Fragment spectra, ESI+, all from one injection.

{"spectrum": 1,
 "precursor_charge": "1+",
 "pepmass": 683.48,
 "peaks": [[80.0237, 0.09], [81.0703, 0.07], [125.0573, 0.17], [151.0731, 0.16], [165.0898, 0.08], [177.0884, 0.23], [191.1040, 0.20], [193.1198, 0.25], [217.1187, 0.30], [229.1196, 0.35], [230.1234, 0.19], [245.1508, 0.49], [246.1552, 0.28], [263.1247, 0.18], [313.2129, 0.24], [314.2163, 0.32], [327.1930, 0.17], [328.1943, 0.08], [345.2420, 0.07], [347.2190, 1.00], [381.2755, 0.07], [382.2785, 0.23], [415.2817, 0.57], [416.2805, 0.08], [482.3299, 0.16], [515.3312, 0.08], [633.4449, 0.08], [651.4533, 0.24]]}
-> Fragments with one fitting formula: 81.0703 C6H9+. No formula scored well. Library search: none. Retention time: 7.3 min.

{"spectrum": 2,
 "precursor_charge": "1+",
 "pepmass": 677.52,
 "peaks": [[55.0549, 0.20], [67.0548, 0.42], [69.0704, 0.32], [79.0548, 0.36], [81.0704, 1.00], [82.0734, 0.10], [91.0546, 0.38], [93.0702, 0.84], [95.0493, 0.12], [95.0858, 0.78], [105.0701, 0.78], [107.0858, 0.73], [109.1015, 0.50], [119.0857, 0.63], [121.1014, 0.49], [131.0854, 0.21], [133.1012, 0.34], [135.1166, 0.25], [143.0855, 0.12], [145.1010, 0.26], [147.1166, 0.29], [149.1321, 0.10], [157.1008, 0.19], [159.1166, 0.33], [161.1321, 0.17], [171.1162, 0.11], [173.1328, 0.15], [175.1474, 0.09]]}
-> Best ion formula, uncertain: C40H70NO7+. What was isolated is the M+1 isotope of that ion. Confidence 0.65. Retention time: 7.3 min.

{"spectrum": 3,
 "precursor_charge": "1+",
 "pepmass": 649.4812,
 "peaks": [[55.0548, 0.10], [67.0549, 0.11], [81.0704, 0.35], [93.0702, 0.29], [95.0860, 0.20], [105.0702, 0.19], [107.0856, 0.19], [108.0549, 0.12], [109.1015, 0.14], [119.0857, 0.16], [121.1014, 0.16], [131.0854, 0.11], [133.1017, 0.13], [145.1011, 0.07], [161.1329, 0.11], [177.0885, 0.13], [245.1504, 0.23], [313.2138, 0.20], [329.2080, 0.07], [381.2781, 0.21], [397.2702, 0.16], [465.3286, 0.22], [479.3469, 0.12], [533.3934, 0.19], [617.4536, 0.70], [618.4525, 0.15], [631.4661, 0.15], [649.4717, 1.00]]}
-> Fragments with one fitting formula: 161.1329 C12H17+, 145.1011 C11H13+, 131.0854 C10H11+, 119.0857 C9H11+, 109.1015 C8H13+, 107.0856 C8H11+, 105.0702 C8H9+, 95.0860 C7H11+, 93.0702 C7H9+, 81.0704 C6H9+, 67.0549 C5H7+, 55.0548 C4H7+. No formula scored well. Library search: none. Retention time: 7.3 min.

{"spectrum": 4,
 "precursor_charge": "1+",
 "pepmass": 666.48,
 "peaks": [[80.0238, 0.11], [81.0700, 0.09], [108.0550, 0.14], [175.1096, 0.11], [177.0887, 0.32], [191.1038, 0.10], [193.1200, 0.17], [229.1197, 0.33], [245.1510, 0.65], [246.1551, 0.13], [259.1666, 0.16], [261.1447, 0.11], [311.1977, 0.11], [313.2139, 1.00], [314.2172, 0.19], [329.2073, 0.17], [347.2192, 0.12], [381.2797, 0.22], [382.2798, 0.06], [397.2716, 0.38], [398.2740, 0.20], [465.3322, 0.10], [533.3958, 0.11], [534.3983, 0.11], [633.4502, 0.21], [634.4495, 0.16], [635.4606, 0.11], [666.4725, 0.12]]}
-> Fragments with one fitting formula: 81.0700 C6H9+. No formula scored well. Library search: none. Retention time: 7.3 min.

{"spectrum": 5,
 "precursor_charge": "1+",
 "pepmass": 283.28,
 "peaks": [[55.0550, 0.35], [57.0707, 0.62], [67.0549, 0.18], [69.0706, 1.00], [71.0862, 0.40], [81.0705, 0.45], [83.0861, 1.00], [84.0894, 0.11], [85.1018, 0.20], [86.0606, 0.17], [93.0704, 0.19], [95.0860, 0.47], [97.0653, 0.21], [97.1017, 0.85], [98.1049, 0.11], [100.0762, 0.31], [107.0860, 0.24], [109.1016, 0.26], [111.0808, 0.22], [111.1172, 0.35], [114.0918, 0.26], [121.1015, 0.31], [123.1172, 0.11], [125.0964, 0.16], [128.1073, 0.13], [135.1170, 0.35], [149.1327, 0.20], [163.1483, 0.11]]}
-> Fragments with one fitting formula: 83.0861 C6H11+, 81.0705 C6H9+. No formula scored well. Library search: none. Retention time: 7.3 min.

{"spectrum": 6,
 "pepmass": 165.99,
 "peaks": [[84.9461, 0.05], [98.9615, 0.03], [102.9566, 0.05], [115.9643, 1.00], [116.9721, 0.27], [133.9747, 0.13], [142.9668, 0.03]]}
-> Likely inorganic or metal-containing ion. Confidence 0.80. Retention time: 7.3 min.

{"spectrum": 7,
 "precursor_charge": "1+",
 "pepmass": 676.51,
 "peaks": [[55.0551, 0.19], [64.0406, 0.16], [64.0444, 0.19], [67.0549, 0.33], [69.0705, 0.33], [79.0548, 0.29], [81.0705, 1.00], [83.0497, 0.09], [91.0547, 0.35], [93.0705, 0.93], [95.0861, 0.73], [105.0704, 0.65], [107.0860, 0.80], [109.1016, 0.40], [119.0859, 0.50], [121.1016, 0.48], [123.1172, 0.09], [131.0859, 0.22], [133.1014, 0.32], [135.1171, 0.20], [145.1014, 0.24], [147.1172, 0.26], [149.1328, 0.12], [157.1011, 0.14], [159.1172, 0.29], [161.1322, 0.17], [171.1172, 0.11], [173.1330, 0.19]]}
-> Fragments with one fitting formula: 173.1330 C13H17+, 171.1172 C13H15+, 161.1322 C12H17+, 159.1172 C12H15+, 157.1011 C12H13+, 149.1328 C11H17+, 145.1014 C11H13+, 131.0859 C10H11+, 123.1172 C9H15+, 119.0859 C9H11+, 109.1016 C8H13+, 107.0860 C8H11+, 105.0704 C8H9+, 95.0861 C7H11+, 93.0705 C7H9+, 91.0547 C7H7+, 83.0497 C5H7O+, 81.0705 C6H9+, 79.0548 C6H7+, 69.0705 C5H9+. Often a marker: 91.0547 (benzyl or tropylium); isomers are possible. No formula scored well. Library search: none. Retention time: 7.3 min.

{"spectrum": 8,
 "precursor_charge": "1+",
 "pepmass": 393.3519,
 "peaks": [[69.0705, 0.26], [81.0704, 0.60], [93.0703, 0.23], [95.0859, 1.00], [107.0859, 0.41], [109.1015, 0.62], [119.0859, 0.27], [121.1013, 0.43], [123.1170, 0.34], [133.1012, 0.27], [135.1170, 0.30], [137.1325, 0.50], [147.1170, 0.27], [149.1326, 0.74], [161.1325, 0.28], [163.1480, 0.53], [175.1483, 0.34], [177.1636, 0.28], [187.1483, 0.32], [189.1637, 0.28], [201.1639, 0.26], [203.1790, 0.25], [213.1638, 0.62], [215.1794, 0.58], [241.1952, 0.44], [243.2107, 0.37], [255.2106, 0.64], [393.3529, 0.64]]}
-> Fragments with one fitting formula: 163.1480 C12H19+, 161.1325 C12H17+, 149.1326 C11H17+, 137.1325 C10H17+, 123.1170 C9H15+, 119.0859 C9H11+, 109.1015 C8H13+, 107.0859 C8H11+, 95.0859 C7H11+, 93.0703 C7H9+, 81.0704 C6H9+, 69.0705 C5H9+. No formula scored well. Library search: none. Retention time: 7.3 min.

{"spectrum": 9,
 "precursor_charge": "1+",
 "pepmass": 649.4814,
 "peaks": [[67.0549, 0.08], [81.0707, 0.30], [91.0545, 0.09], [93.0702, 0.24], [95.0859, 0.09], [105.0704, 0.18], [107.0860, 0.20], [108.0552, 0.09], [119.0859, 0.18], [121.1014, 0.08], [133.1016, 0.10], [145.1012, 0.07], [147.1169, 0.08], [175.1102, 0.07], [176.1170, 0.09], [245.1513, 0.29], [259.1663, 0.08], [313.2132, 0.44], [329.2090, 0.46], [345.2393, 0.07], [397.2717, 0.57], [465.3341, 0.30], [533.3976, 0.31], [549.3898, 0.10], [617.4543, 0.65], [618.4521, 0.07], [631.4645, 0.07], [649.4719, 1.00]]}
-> Fragments with one fitting formula: 145.1012 C11H13+, 119.0859 C9H11+, 108.0552 C5H6N3+, 107.0860 C8H11+, 105.0704 C8H9+, 95.0859 C7H11+, 93.0702 C7H9+, 91.0545 C7H7+. No formula scored well. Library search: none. Retention time: 7.3 min.

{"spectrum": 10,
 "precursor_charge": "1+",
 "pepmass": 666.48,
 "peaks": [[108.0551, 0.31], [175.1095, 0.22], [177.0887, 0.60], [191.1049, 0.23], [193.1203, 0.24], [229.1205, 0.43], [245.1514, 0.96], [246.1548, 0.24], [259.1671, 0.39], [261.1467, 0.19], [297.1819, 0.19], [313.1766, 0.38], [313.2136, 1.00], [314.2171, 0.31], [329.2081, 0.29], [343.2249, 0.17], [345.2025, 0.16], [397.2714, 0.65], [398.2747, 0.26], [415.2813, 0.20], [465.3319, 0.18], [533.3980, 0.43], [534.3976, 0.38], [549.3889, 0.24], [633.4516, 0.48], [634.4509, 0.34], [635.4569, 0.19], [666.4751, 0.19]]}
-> No formula scored well. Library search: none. Retention time: 7.4 min.

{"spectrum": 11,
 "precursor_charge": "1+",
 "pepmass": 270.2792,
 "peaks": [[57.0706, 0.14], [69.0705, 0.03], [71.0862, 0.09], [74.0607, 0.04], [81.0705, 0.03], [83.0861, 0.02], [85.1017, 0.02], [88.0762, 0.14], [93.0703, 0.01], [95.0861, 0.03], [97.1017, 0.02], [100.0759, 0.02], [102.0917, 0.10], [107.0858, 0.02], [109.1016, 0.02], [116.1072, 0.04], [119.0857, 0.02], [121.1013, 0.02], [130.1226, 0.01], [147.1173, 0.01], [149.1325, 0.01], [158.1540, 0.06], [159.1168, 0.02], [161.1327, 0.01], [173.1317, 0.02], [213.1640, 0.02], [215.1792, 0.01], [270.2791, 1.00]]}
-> Fragments with one fitting formula: 158.1540 C9H20NO+, 130.1226 C7H16NO+, 116.1072 C6H14NO+, 102.0917 C5H12NO+, 100.0759 C5H10NO+, 97.1017 C7H13+, 88.0762 C4H10NO+, 85.1017 C6H13+, 83.0861 C6H11+, 74.0607 C3H8NO+, 71.0862 C5H11+. No formula scored well. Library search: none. Retention time: 7.4 min.

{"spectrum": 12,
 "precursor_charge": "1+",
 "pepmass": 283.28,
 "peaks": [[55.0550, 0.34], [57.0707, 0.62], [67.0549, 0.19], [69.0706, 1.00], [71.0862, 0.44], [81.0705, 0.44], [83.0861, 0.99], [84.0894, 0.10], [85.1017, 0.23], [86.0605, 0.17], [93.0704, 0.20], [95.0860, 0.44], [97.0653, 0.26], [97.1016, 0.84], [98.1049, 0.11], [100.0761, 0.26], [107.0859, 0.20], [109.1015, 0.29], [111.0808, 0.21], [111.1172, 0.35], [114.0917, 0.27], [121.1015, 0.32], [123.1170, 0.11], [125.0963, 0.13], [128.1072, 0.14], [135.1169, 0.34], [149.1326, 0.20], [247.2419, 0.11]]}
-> Fragments with one fitting formula: 83.0861 C6H11+, 81.0705 C6H9+, 71.0862 C5H11+. No formula scored well. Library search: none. Retention time: 7.4 min.

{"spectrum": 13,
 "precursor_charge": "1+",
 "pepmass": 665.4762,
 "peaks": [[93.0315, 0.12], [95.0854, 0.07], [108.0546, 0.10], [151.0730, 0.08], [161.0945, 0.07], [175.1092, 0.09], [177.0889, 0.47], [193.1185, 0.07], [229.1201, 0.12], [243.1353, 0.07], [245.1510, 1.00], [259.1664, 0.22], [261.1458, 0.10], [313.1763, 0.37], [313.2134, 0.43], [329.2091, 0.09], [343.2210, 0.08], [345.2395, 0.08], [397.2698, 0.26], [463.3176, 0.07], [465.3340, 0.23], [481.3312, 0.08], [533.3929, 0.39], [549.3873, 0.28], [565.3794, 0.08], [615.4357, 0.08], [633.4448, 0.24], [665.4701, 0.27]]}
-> Fragments with one fitting formula: 95.0854 C7H11+. No formula scored well. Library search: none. Retention time: 7.4 min.

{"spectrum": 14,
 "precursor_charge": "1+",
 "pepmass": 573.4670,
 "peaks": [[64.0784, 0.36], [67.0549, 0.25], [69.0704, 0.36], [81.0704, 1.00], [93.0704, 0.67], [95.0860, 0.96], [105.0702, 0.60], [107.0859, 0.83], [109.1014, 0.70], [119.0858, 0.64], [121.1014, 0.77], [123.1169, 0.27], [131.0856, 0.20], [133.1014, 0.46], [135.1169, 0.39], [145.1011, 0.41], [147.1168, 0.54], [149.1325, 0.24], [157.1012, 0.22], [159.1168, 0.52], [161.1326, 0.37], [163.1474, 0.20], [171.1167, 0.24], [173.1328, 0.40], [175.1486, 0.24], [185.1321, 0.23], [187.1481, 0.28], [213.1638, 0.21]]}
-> Fragments with one fitting formula: 173.1328 C13H17+, 171.1167 C13H15+, 161.1326 C12H17+, 159.1168 C12H15+, 157.1012 C12H13+, 149.1325 C11H17+, 145.1011 C11H13+, 131.0856 C10H11+, 123.1169 C9H15+, 119.0858 C9H11+, 109.1014 C8H13+, 107.0859 C8H11+, 105.0702 C8H9+, 95.0860 C7H11+, 93.0704 C7H9+, 81.0704 C6H9+, 69.0704 C5H9+. No formula scored well. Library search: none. Retention time: 7.4 min.

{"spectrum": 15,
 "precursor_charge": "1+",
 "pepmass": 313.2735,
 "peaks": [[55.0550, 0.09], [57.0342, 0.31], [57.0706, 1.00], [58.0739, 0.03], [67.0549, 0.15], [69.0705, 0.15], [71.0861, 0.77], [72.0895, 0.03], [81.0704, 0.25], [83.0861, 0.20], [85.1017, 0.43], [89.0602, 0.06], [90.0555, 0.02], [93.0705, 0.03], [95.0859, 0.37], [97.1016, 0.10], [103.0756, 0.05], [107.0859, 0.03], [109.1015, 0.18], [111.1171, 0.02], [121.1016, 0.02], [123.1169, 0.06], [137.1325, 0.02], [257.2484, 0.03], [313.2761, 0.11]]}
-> Fragments with one fitting formula: 123.1169 C9H15+, 109.1015 C8H13+, 103.0756 C5H11O2+, 97.1016 C7H13+, 95.0859 C7H11+, 89.0602 C4H9O2+, 85.1017 C6H13+, 83.0861 C6H11+, 81.0704 C6H9+, 71.0861 C5H11+. No formula scored well. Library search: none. Retention time: 7.4 min.

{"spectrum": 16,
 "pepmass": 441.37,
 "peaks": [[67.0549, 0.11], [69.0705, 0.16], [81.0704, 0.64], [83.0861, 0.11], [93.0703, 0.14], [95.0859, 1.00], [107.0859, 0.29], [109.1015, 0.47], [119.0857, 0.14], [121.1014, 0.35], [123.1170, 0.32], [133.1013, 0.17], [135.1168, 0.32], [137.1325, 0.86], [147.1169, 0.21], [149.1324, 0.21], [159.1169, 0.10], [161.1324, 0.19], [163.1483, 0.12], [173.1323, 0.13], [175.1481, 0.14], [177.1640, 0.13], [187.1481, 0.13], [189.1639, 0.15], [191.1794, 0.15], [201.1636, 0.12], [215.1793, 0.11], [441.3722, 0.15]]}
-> Fragments with one fitting formula: 173.1323 C13H17+, 163.1483 C12H19+, 161.1324 C12H17+, 159.1169 C12H15+, 149.1324 C11H17+, 137.1325 C10H17+, 123.1170 C9H15+, 119.0857 C9H11+, 109.1015 C8H13+, 107.0859 C8H11+, 95.0859 C7H11+, 93.0703 C7H9+, 83.0861 C6H11+, 81.0704 C6H9+, 67.0549 C5H7+. No formula scored well. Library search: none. Retention time: 7.4 min.

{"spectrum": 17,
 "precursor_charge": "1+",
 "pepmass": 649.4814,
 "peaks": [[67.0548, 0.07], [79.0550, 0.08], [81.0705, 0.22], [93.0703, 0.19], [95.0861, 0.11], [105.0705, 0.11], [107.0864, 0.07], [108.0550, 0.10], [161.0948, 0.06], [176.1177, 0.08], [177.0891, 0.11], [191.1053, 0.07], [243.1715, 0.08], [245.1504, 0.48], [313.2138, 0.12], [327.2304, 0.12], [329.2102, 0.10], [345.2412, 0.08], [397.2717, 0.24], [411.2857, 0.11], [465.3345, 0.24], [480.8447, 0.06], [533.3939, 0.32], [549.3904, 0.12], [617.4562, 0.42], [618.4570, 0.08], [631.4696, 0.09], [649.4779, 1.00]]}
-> Fragments with one fitting formula: 105.0705 C8H9+, 95.0861 C7H11+, 93.0703 C7H9+, 81.0705 C6H9+, 67.0548 C5H7+. No formula scored well. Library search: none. Retention time: 7.4 min.

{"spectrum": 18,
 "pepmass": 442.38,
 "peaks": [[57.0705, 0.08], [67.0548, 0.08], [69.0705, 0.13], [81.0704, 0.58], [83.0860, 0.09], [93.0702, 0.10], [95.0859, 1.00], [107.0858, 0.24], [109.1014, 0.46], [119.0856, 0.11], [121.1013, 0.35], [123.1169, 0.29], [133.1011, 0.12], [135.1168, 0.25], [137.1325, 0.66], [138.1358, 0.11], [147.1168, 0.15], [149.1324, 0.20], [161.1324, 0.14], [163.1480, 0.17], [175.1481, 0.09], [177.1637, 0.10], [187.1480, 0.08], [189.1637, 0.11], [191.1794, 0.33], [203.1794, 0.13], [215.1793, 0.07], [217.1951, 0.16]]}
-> Fragments with one fitting formula: 163.1480 C12H19+, 161.1324 C12H17+, 149.1324 C11H17+, 137.1325 C10H17+, 123.1169 C9H15+, 119.0856 C9H11+, 109.1014 C8H13+, 107.0858 C8H11+, 95.0859 C7H11+, 93.0702 C7H9+, 83.0860 C6H11+, 81.0704 C6H9+, 69.0705 C5H9+, 67.0548 C5H7+. No formula scored well. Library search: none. Retention time: 7.4 min.

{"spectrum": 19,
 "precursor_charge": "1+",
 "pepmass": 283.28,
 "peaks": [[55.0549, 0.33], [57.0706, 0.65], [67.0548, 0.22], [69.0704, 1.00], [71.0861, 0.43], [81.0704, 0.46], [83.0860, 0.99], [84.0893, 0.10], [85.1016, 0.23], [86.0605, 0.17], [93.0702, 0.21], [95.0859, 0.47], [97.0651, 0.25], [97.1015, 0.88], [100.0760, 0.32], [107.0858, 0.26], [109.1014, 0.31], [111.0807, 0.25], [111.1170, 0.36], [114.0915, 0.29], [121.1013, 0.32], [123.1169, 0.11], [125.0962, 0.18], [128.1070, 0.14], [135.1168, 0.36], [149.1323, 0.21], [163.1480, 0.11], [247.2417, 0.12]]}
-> Fragments with one fitting formula: 83.0860 C6H11+, 81.0704 C6H9+, 71.0861 C5H11+, 69.0704 C5H9+, 67.0548 C5H7+. No formula scored well. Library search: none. Retention time: 7.4 min.

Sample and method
Species: Euphorbiaceae
Mass spectrometer: Q-Exactive Plus
Preparation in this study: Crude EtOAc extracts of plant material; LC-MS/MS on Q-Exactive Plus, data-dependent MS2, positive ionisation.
Setting: New Caledonia
Method: Q-Exactive Plus, ddMS2, positive mode
Extract: ethyl acetate
Material: plant crude extract
Data set: New Caledonian Euphorbiaceae part2
